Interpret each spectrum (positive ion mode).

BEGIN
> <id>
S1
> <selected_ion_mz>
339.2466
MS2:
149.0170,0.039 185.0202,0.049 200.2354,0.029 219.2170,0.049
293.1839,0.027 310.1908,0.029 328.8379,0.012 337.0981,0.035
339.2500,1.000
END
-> Ion formula C18H36NaO4+; adduct and structure open. Another ion of the same compound would help confirm this. Eluted at 6.7 min.

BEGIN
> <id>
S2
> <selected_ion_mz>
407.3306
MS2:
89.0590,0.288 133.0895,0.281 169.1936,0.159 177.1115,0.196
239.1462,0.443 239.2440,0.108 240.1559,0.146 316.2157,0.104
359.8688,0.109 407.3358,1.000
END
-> Small ions: 169.1936 C12H25+, 89.0590 C4H9O2+. Eluted at 6.7 min.

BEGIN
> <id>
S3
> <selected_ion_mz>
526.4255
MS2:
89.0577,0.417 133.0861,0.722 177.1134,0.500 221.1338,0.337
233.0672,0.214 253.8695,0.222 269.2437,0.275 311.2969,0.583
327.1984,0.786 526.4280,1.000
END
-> Best ion formula, uncertain: C34H56NO3+. Eluted at 6.9 min.

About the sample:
Species: Homo sapiens
Mass spectrometer: maXis
Sample: material: facial skin swab; clinical group: healthy; method: C18 reverse phase, ESI positive, maXis; extract: ethanol-water 1:1
Dataset: Shiseido skin samples
Keywords: skin, beauty products
